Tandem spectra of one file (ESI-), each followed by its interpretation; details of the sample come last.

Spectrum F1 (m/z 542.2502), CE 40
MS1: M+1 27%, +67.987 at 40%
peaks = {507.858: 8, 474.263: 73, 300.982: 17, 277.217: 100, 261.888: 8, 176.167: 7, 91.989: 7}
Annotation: Ion formula probably C24H42NNaO9P-. This ion alone may not settle the call. RT 8.3 min.

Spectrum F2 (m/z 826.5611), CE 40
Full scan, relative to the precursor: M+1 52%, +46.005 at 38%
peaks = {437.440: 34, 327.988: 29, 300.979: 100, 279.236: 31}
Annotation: Ion formula probably C45H81NO10P-. RT 8.3 min.

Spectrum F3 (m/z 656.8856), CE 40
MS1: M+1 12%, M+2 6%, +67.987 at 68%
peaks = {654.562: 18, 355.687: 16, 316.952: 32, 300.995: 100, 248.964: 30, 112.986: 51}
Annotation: Likely inorganic or metal-containing ion. RT 8.3 min.

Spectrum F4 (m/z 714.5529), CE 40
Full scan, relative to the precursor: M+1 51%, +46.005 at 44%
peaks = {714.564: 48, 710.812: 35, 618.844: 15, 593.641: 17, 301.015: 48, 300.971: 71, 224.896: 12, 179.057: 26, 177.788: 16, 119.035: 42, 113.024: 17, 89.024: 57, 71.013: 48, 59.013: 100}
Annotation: Ion C40H76NO9-, likely [M-H]- of C40H77NO9; structure open. This scan alone may not settle the call. RT 8.2 min.
Peaks:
  59.013 C2H3O2-
  71.013 C3H3O2-
  89.024 C3H5O3-
  113.024 C5H5O3-
  119.035 C4H7O4-
  179.057 C9H9NO3-•

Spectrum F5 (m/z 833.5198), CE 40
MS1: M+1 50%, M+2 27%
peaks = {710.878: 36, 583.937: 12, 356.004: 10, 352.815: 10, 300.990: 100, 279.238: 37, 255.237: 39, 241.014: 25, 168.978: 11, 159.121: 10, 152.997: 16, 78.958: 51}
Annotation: Ion C43H78O13P-, likely [M-H]- of C43H79O13P; structure open. RT 8.2 min.

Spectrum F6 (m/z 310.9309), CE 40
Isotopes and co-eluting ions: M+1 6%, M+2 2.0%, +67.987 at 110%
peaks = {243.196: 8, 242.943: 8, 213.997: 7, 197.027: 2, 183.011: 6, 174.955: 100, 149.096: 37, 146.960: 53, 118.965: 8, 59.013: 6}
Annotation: Likely inorganic or metal-containing ion. RT 8.3 min.

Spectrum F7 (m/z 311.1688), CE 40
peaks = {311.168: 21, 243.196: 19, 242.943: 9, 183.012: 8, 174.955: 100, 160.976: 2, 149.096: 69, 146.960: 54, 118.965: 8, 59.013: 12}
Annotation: Composition C17H27O3S-; not identified further. This scan alone may not settle the call. The spectrum may be mixed. RT 8.2 min.

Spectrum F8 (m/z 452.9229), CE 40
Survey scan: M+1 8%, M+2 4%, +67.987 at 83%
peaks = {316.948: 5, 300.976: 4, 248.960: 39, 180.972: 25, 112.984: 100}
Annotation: Likely inorganic or metal-containing ion. RT 8.2 min.

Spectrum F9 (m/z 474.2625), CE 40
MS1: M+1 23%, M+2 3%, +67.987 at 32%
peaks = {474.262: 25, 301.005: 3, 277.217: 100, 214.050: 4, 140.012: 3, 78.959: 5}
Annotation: Composition C23H41NO7P-; not identified further. This scan alone may not settle the call. RT 8.3 min.

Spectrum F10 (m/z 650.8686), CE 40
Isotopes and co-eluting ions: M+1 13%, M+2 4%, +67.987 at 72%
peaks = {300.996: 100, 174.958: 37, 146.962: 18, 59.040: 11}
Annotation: Likely inorganic or metal-containing ion. This scan alone may not settle the call. RT 8.3 min.

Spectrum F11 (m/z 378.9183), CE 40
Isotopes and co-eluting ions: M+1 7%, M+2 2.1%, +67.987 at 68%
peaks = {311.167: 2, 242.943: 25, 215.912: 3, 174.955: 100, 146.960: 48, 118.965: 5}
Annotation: Likely inorganic or metal-containing ion. RT 8.3 min.

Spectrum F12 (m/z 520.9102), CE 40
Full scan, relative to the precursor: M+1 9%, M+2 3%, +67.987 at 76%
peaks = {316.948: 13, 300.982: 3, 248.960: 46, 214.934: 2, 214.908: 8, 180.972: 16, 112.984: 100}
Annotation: Likely inorganic or metal-containing ion. RT 8.3 min.

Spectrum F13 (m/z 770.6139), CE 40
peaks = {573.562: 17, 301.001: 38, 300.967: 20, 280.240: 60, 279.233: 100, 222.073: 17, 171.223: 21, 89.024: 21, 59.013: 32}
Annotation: Ion formula probably C44H84NO9-. This scan alone may not settle the call. The spectrum may be mixed. RT 8.2 min.

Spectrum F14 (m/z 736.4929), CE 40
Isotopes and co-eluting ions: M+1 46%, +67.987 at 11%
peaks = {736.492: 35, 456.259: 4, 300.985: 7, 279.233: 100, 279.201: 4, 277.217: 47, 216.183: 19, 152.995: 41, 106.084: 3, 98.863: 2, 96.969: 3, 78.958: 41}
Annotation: Ion formula probably C41H71NO8P-. This scan alone may not settle the call. RT 8.3 min.

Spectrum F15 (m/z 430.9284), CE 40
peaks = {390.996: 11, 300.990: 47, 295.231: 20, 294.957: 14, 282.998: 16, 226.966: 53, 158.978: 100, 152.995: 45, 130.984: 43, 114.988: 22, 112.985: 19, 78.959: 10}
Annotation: Likely inorganic or metal-containing ion. The spectrum may be mixed. RT 8.2 min.

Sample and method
Species: Triticum aestivum
Acquired on: Thermo Q Exactive HF-X Orbitrap
Study design: Two high-quality wheat cultivars with different processing quality were compared by untargeted metabolomics of mature grains. The design compares cultivar ZM7698 with ZM22 (the control), with six replicates each, in positive and negative ionisation modes.
Preparation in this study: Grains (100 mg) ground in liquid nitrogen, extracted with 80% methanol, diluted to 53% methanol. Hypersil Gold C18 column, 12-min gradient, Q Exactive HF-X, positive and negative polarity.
Method: negative polarity, C18
Strain: Zhengmai 7698
Extract: 80% methanol
Material: grain
Dataset: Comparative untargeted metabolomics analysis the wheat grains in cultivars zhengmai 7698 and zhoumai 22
